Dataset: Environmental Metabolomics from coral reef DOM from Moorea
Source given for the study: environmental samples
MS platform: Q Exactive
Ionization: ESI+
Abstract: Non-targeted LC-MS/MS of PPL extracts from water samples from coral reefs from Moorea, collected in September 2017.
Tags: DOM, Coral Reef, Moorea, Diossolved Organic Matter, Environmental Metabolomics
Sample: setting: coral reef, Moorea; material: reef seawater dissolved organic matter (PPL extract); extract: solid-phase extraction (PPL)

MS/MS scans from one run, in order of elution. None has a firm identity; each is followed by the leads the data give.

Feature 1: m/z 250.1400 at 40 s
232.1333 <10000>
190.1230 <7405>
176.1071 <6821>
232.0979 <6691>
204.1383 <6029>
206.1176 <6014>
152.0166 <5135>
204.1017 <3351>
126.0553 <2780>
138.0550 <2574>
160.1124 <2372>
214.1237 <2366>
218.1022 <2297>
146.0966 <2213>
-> By mass alone: 126.0553 C6H8NO2+.

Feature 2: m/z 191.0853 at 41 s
191.0851 <10000> <C7H15N2O2S+ precursor>
105.0483 <5269> <C3H9N2S+ (C4H6O2 lost)>
87.0443 <2299> <C4H7O2+>
88.0217 <2073> <C3H6NS+>
105.9631 <578>
159.0587 <236> <C6H11N2OS+ (CH4O lost)>
149.9533 <158>
167.9634 <119>
129.0548 <88>
146.0272 <81>
111.0441 <74>
89.0059 <63>
119.0636 <61>
145.1014 <55>
-> Likely formula C7H14N2O2S ([M+H]+, ion C7H15N2O2S+). Likely class: Carboxylic acids and derivatives.

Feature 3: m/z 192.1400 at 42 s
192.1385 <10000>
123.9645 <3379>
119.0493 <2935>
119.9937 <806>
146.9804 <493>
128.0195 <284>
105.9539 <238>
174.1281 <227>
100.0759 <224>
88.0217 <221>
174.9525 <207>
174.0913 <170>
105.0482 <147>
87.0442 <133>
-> The ion is C12H18NO+.

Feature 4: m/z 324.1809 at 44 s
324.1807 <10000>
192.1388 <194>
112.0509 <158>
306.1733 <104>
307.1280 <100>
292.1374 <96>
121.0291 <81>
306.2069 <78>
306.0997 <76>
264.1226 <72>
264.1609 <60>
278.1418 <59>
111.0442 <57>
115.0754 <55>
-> Ion formula probably C17H26NO5+.

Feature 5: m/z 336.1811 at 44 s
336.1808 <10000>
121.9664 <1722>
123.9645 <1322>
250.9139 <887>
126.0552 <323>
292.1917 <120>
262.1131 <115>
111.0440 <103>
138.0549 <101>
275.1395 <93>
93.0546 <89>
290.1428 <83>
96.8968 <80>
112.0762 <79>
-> Ion formula probably C18H26NO5+. A better scan would help confirm this.

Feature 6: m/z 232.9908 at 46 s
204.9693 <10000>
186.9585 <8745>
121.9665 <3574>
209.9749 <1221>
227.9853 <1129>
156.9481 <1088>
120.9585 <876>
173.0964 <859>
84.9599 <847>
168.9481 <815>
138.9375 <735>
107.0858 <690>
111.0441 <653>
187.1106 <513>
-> Likely inorganic or metal-containing ion.

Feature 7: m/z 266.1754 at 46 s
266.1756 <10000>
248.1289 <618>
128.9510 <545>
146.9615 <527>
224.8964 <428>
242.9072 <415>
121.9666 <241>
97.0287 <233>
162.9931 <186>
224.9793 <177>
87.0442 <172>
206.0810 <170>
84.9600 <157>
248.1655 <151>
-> Likely formula C15H23NO3 ([M+H]+, ion C15H24NO3+).

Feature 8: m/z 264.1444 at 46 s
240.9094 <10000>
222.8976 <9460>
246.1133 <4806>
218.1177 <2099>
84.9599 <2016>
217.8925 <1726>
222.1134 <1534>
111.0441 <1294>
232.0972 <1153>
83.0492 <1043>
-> Likely inorganic or metal-containing ion.

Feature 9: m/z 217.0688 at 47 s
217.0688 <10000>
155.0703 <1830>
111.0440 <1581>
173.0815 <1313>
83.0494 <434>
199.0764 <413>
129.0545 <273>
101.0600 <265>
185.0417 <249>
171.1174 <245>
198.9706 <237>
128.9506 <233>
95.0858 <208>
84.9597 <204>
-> Ion formula probably C7H14NaO6+. A better scan would help confirm this.

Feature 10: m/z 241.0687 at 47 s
181.0474 <10000> <C7H10NaO4+ (C2H4O2 lost)>
241.0679 <9097> <C9H14NaO6+ precursor>
163.0759 <5166>
159.0657 <4026> <C7H11O4+ (C2H3NaO2 lost)>
181.0863 <3569>
107.0855 <3564>
223.0970 <3225>
135.0809 <3037>
149.0962 <3020>
95.0855 <2939> <C7H11+>
195.1007 <2605>
93.0698 <2494> <C7H9+>
111.0443 <2484> <C6H7O2+>
119.0856 <2356>
-> Tentatively triacetin, CC(=O)OCC(COC(C)=O)OC(C)=O or a related isomer (C9H14O6, [M+Na]+).

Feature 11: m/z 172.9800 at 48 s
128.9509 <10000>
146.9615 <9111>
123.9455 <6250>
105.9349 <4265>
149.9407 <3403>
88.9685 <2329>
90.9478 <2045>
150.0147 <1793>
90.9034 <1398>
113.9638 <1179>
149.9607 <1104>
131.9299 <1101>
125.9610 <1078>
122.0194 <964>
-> Likely inorganic or metal-containing ion.

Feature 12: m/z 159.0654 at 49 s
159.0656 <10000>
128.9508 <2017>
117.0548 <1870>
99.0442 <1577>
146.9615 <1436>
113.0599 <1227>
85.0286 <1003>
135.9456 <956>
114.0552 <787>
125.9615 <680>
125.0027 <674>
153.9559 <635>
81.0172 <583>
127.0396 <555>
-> Likely formula C7H10O4 ([M+H]+, ion C7H11O4+).

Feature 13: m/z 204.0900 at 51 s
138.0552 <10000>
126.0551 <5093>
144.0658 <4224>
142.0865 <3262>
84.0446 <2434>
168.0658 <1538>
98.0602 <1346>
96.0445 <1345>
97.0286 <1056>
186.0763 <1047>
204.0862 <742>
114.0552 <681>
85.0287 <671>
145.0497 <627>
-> By mass alone: 138.0552 C7H8NO2+, 98.0602 C5H8NO+, 96.0445 C5H6NO+, 84.0446 C4H6NO+. Often a marker: 84.0446 (glutamate or glutamine fragment); isomers are possible.

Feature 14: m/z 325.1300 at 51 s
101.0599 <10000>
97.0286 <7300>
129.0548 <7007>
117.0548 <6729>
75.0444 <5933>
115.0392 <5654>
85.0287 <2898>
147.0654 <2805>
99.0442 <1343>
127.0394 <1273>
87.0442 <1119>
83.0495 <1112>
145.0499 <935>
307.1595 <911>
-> Tentative formulas, best first: C17H17N4O3+ (86% of fragment height). If right, neutral C17H16N4O3, [M+H]+. If C17H17N4O3+: fragments: 129.0548 C6H9O3+, 127.0394 C6H7O3+, 117.0548 C5H9O3+, 115.0392 C5H7O3+, 101.0599 C5H9O2+, 99.0442 C5H7O2+, 97.0286 C5H5O2+, 87.0442 C4H7O2+, 85.0287 C4H5O2+, 83.0495 C5H7O+, 75.0444 C3H7O2+.

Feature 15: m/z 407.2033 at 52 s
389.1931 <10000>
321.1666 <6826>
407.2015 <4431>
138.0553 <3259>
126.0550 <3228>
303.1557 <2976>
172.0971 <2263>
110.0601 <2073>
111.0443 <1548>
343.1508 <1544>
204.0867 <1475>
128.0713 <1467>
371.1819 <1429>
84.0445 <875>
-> Losses from the precursor: H2O to 389.1931, 2 H2O to 371.1819. By mass alone: 172.0971 C8H14NO3+, 138.0553 C7H8NO2+, 128.0713 C6H10NO2+, 126.0550 C6H8NO2+, 111.0443 C6H7O2+, 110.0601 C6H8NO+, 84.0445 C4H6NO+.

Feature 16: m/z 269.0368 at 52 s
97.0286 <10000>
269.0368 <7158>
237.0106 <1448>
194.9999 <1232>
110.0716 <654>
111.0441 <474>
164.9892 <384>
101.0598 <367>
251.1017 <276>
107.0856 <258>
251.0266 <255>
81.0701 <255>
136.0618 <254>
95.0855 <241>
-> Tentative formulas, best first: C15H10O3P+ (61% of fragment height). Losses from the precursor: CH4O to 237.0106.

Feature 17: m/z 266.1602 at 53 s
97.0285 <10000> <C5H5O2+>
103.0391 <5933> <C4H7O3+>
111.0441 <4708> <C6H7O2+>
115.0392 <4582> <C5H7O3+>
120.0658 <4339> <C4H10NO3+>
248.0923 <3066>
87.0442 <2932> <C4H7O2+>
85.0287 <1687> <C4H5O2+>
234.0970 <1612>
220.0981 <1580>
170.0816 <1394> <C8H12NO3+ (C3H12O3 lost)>
128.0715 <1335> <C6H10NO2+>
184.0496 <1322>
127.0392 <1299> <C6H7O3+>
-> Ion formula probably C11H24NO6+.

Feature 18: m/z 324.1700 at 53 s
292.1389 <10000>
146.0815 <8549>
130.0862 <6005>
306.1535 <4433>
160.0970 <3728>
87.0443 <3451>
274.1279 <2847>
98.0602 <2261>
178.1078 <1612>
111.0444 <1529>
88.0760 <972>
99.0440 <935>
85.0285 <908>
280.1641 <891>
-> By mass alone: 160.0970 C7H14NO3+, 146.0815 C6H12NO3+, 130.0862 C6H12NO2+, 111.0444 C6H7O2+, 99.0440 C5H7O2+, 98.0602 C5H8NO+, 88.0760 C4H10NO+, 87.0443 C4H7O2+, 85.0285 C4H5O2+.

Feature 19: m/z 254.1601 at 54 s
127.0393 <10000> <C6H7O3+>
169.0497 <3781>
187.0595 <3714>
141.0547 <2459> <C7H9O3+>
97.0286 <2452> <C5H5O2+>
89.0597 <2284> <C4H9O2+>
83.0495 <2058> <C5H7O+>
194.1177 <1921>
236.1279 <1836>
85.0285 <1316> <C4H5O2+>
159.0291 <1217>
237.1240 <1083>
159.0654 <985> <C7H11O4+ (C3H13NO2 lost)>
99.0441 <957> <C5H7O2+>
-> Ion formula probably C10H24NO6+. This spectrum alone may not be enough to confirm it.
Possible structures for C10H20O6 [M+NH4]+ (probability): O=CCOCCOCCOCCOCCO: 16%; OCCOCCOCCOCC1OCCO1 (in silico): 6%; other: 78%

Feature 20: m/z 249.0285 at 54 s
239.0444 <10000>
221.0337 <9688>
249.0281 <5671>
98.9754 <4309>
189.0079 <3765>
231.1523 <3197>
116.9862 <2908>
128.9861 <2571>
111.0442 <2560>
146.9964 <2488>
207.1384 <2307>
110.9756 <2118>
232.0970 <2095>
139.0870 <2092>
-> Probably not a sample metabolite as such: calcium adduct ion, CaC7H13O7+.

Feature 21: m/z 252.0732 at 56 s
252.0727 <10000> <C9H10N5O4+ precursor>
162.0777 <5703> <C7H8N5+ (C2H2O4 lost)>
136.0620 <3735> <C5H6N5+ protonated adenine>
192.0518 <3081> <C7H6N5O2+ from *C(Nc1ncnc2[nH]cnc12)C(=O)O>
188.0571 <1868> <C8H6N5O+ (CH2O2 + H2O lost)>
234.0620 <1843> <C9H8N5O3+ (H2O lost)>
206.0675 <1573> <C8H8N5O2+ (CH2O2 lost)>
127.0391 <1394> <C6H7O3+>
234.1124 <856>
207.9836 <528>
177.1151 <514>
148.0619 <388> <C6H6N5+>
199.0606 <271>
192.1017 <232>
-> Likely 2-(9H-purin-6-ylamino)butanedioic acid, O=C(O)CC(Nc1ncnc2[nH]cnc12)C(=O)O (C9H9N5O4, [M+H]+).
Possible structures for C9H9N5O4 [M+H]+ (probability): 2-(9H-purin-6-ylamino)butanedioic acid, O=C(O)CC(Nc1ncnc2[nH]cnc12)C(=O)O: 72%; other: 28%

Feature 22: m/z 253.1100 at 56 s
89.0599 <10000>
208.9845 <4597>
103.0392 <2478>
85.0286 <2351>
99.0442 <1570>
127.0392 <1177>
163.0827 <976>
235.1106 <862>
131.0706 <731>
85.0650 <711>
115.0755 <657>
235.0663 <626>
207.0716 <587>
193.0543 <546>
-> By mass alone: 131.0706 C6H11O3+, 115.0755 C6H11O2+, 103.0392 C4H7O3+, 89.0599 C4H9O2+, 85.0650 C5H9O+. Often a marker: 89.0599 (polyethylene glycol unit); isomers are possible.

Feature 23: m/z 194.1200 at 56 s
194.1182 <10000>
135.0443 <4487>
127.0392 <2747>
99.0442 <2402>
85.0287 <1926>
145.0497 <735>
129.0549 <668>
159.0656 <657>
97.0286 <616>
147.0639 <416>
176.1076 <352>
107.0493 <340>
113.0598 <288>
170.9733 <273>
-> Unassigned.

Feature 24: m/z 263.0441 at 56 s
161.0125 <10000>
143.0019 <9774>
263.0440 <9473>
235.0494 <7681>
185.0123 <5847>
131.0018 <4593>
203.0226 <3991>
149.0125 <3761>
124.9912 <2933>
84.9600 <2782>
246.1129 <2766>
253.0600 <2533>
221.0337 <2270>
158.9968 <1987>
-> Likely metal adduct ion.

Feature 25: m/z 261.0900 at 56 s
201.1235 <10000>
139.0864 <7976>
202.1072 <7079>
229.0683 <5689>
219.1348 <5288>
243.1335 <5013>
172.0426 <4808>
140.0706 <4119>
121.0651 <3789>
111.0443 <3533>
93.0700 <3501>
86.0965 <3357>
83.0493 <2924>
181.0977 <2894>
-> Tentative formulas, best first: C10H17N2O4S+ (83% of fragment height). By mass alone: 140.0706 C7H10NO2+, 121.0651 C8H9O+, 111.0443 C6H7O2+, 93.0700 C7H9+, 86.0965 C5H12N+, 83.0493 C5H7O+. Often a marker: 86.0965 (leucine or isoleucine immonium); isomers are possible.

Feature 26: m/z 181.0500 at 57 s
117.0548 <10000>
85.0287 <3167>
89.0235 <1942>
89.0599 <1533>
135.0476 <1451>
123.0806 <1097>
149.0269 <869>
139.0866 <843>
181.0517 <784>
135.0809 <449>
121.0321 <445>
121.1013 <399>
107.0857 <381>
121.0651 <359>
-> Tentative formulas, best first: C9H9O4+ (52% of fragment height). If C9H9O4+: peaks explained: 89.0235 C3H5O3+, 85.0287 C4H5O2+.

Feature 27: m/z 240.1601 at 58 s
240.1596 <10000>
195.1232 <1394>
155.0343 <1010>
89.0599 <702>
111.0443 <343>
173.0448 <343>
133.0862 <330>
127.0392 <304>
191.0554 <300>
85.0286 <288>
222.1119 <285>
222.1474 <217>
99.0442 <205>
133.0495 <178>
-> Likely formula C13H21NO3 ([M+H]+, ion C13H22NO3+).

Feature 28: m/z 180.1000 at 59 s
180.1013 <10000> <C10H14NO2+ precursor>
89.0599 <434>
121.0887 <386> <C8H11N+•>
86.0683 <352>
90.0632 <346>
85.0650 <296> <C5H9O+ (C5H5NO lost)>
162.0907 <281> <C10H12NO+ (H2O lost)>
120.0812 <273> <C8H10N+ (C2H4O2 lost)>
107.0731 <247> <C7H9N+•>
118.0944 <243>
110.0351 <242>
152.0707 <213> <C8H10NO2+ (C2H4 lost)>
137.0817 <182>
162.0543 <169>
-> Likely formula C10H13NO2 ([M+H]+, ion C10H14NO2+).

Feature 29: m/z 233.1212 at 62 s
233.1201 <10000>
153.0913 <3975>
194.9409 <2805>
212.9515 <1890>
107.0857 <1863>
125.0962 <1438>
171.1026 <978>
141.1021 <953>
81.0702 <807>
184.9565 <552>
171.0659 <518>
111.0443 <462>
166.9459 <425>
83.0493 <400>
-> By mass alone: 125.0962 C8H13O+, 83.0493 C5H7O+, 81.0702 C6H9+.
